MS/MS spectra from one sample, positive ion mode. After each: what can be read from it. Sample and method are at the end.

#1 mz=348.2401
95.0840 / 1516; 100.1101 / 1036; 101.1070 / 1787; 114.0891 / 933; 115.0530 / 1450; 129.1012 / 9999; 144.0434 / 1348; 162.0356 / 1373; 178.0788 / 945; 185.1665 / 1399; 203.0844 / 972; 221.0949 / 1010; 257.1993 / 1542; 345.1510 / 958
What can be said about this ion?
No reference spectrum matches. No formula scored well. Small ions: 101.1070 C5H13N2+, 100.1101 C6H14N+. It comes off at 482 s.

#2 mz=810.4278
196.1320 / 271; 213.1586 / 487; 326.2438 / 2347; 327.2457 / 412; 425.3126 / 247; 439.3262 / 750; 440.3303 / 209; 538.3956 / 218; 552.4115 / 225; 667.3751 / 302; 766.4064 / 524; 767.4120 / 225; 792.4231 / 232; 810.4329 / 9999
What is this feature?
Best ion formula, uncertain: C39H61N7NaO10+. Another ion of the same compound would help confirm this. Estimated probability 0.69. It comes off at 485 s.
Annotated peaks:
- m/z 810.4329 precursor
- m/z 792.4231 C39H59N7NaO9+

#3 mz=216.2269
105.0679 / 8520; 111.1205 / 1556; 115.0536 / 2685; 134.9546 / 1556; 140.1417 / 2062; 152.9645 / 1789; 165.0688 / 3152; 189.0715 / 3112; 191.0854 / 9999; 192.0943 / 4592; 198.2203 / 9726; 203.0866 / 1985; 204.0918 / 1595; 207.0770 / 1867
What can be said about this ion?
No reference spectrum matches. No formula scored well. It comes off at 485 s.

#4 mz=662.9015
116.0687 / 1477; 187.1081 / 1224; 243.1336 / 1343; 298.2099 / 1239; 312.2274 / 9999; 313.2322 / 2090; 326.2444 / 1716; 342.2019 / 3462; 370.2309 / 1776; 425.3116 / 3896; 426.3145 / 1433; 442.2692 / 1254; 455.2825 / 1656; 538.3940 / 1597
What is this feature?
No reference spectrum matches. No formula scored well. Small ions: 116.0687 C5H10NO2+. It comes off at 487 s.

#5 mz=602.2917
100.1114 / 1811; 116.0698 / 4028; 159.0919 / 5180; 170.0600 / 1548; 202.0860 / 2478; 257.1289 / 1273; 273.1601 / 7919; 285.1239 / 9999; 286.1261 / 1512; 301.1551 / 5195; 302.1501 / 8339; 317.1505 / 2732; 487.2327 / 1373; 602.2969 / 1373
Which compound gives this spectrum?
Ion C33H40N5O6+, likely [M+H]+ of C33H39N5O6; structure open. Estimated probability 0.82. It comes off at 492 s.
Annotated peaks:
- m/z 602.2969 precursor
- m/z 487.2327 C28H31N4O4+
- m/z 202.0860 C12H12NO2+
- m/z 170.0600 C11H8NO+
- m/z 159.0919 C10H11N2+
- m/z 116.0698 C5H10NO2+
- m/z 100.1114 C6H14N+

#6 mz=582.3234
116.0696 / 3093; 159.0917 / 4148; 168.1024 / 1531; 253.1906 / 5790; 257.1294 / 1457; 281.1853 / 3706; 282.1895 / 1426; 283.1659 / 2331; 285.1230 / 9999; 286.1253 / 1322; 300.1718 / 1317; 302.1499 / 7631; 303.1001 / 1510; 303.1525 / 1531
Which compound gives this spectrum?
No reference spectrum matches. No formula scored well. Small ions: 116.0696 C5H10NO2+. It comes off at 502 s.

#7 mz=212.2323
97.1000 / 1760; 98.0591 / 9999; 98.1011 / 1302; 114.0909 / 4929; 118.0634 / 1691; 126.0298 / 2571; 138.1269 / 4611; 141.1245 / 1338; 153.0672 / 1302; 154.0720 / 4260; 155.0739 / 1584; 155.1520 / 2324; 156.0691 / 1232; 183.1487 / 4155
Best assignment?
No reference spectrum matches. No formula scored well. It comes off at 512 s.

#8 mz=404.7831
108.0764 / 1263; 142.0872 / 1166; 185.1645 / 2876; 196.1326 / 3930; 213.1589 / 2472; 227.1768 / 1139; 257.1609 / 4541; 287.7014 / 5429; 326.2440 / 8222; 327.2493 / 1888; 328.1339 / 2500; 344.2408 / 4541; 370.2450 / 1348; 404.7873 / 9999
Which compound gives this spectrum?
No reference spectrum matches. No formula scored well. Small ions: 142.0872 C7H12NO2+. It comes off at 513 s.

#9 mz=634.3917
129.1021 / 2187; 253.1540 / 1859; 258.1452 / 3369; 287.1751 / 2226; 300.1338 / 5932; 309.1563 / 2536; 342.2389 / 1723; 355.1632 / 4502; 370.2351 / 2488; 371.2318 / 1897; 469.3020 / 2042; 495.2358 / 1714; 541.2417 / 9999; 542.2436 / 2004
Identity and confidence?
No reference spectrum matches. No formula scored well. It comes off at 523 s.

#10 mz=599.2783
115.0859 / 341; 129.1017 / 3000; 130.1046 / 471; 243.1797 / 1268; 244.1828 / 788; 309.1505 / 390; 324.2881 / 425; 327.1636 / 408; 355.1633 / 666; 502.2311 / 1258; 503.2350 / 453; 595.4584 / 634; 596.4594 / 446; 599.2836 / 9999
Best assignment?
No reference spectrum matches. No formula scored well. Small ions: 115.0859 C5H11N2O+. It comes off at 528 s.

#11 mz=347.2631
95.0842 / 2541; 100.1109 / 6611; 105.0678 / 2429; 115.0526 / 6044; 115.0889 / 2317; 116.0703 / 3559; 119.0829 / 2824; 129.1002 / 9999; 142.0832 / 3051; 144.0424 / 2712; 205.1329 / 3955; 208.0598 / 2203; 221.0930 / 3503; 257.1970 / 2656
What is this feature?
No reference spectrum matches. No formula scored well. Small ions: 116.0703 C5H10NO2+, 100.1109 C6H14N+. It comes off at 541 s.

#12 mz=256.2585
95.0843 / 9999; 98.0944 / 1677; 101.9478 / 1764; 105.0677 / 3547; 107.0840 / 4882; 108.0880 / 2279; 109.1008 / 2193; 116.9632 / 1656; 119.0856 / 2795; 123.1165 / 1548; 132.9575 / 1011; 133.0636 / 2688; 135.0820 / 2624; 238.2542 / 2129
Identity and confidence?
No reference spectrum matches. No formula scored well. Small ions: 98.0944 C6H12N+. It comes off at 543 s.

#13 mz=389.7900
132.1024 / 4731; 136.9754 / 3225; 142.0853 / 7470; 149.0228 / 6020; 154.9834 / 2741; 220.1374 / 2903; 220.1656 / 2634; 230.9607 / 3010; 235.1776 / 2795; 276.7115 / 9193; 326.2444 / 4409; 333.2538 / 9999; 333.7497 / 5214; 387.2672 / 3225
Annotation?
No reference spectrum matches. No formula scored well. It comes off at 546 s.

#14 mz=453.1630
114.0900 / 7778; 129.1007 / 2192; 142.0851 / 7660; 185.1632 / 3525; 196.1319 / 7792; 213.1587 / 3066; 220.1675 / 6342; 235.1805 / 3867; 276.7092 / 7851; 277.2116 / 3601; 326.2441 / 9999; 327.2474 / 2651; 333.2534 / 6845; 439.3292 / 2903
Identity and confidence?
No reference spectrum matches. No formula scored well. It comes off at 548 s.

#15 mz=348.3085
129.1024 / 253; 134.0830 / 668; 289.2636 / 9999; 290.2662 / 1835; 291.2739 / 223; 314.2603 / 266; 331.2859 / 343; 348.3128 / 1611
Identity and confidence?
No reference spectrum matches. No formula scored well. It comes off at 568 s.

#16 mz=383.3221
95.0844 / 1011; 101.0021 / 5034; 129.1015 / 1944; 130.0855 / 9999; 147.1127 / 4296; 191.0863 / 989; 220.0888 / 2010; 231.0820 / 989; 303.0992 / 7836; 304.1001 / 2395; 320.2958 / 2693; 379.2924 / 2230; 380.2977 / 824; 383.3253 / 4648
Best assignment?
A weak lead: FA 16:1 amide of lysine, C22H42N2O3, [M+H]+. Estimated probability 0.53. It comes off at 572 s.
Annotated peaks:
- m/z 383.3253 precursor
- m/z 320.2958 C21H38NO+
- m/z 147.1127 C6H15N2O2+
- m/z 130.0855 C6H12NO2+
- m/z 95.0844 C7H11+

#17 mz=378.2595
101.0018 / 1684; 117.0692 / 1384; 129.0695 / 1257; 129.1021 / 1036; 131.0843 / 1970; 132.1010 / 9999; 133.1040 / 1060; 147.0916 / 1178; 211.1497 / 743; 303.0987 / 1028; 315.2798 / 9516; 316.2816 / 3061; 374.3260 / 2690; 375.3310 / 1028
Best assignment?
Composition C22H36NO4+; not identified further. A better scan would help confirm this. Much of the strong signal is not assigned to this ion. It comes off at 584 s.

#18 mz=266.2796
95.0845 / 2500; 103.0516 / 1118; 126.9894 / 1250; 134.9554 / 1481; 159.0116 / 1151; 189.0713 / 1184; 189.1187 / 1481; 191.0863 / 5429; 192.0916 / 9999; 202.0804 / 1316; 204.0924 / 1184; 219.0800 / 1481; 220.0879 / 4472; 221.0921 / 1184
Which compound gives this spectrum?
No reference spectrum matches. No formula scored well. It comes off at 591 s.

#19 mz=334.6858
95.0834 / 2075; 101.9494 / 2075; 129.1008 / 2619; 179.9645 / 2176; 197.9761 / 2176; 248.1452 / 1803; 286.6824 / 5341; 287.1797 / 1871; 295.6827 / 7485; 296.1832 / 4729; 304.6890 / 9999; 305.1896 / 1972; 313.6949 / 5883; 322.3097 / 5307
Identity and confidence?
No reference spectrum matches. No formula scored well. Losses from the precursor: CH4S to 286.6824. It comes off at 608 s.

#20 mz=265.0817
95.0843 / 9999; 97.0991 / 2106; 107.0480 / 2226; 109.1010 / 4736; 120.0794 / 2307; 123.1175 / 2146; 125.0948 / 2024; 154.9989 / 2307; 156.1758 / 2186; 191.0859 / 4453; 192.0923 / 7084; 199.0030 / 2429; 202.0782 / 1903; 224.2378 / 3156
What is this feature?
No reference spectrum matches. No formula scored well. Small ions: 123.1175 C9H15+, 109.1010 C8H13+, 97.0991 C7H13+. It comes off at 631 s.

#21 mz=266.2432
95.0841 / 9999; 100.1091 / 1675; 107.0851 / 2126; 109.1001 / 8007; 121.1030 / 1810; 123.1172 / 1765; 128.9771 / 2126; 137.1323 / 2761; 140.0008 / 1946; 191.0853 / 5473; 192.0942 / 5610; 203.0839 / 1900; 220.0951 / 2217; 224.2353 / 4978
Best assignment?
Composition C17H32NO+; not identified further. A better scan would help confirm this. Much of the strong signal is not assigned to this ion. It comes off at 634 s.

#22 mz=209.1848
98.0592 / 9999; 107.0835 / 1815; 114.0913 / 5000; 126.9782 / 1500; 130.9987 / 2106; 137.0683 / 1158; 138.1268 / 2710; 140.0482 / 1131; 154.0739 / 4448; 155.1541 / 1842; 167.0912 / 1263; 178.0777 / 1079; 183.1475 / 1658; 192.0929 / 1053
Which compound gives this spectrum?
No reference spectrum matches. No formula scored well. Losses from the precursor: 3 H2O to 155.1541. It comes off at 635 s.

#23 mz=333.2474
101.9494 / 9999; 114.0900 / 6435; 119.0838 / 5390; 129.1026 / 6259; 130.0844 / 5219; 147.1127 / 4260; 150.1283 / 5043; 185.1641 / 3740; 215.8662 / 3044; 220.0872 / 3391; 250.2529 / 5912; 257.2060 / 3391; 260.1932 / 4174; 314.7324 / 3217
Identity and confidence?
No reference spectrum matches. No formula scored well. It comes off at 637 s.

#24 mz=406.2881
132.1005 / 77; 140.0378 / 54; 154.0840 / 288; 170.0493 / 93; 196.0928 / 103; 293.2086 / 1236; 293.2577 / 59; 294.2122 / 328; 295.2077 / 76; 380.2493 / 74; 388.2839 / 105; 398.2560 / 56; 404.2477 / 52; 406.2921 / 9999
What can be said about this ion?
Ion C22H41NNaO4+, likely [M+Na]+ of C22H41NO4; structure open. Another ion of the same compound would help confirm this. Estimated probability 0.75. It comes off at 681 s.
Annotated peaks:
- m/z 406.2921 precursor
- m/z 388.2839 C22H39NNaO3+
- m/z 196.0928 C8H15NNaO3+
- m/z 132.1005 C6H14NO2+

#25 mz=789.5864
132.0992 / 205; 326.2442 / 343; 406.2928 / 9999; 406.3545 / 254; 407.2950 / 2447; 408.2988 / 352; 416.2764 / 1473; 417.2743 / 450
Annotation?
Best ion formula, uncertain: C44H82N2NaO8+. Another ion of the same compound would help confirm this. Estimated probability 0.53. It comes off at 682 s.

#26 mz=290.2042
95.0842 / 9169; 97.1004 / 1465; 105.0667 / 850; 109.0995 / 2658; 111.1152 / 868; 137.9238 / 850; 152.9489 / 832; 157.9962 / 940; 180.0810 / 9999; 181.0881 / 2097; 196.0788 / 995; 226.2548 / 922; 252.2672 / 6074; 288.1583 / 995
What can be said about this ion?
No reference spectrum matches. No formula scored well. Small ions: 111.1152 C8H15+, 97.1004 C7H13+. It comes off at 687 s.

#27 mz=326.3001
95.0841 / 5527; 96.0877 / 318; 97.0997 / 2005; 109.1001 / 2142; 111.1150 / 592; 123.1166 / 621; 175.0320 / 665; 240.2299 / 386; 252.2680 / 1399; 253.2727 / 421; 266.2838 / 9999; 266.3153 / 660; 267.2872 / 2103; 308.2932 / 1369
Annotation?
Best ion formula, uncertain: C20H40NO2+. Estimated probability 0.79. It comes off at 715 s.
Annotated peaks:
- m/z 308.2932 C20H38NO+
- m/z 266.2838 C18H36N+
- m/z 252.2680 C17H34N+
- m/z 123.1166 C9H15+
- m/z 111.1150 C8H15+
- m/z 109.1001 C8H13+
- m/z 97.0997 C7H13+
- m/z 95.0841 C7H11+

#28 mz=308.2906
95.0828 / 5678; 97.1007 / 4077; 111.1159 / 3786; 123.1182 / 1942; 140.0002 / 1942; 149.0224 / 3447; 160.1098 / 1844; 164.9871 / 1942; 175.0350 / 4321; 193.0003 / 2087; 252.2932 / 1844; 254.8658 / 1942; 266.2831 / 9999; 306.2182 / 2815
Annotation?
Composition C20H38NO+; not identified further. A better scan would help confirm this. Much of the strong signal is not assigned to this ion. It comes off at 717 s.

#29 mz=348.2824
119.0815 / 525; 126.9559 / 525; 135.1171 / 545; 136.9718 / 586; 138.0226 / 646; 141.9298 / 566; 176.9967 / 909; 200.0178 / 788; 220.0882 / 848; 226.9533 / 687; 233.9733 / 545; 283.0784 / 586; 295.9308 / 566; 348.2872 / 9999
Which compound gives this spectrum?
Best ion formula, uncertain: C20H39NNaO2+. Another ion of the same compound would help confirm this. It comes off at 718 s.

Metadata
Species: Photorhabdus or Xenorhabdus
Acquired on: impact
Preparation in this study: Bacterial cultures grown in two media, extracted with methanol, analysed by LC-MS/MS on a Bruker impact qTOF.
Run details: material: bacterial culture extract; method: Bruker impact qTOF LC-MS/MS; extract: methanol
Study: PhotoXeno Thai screen
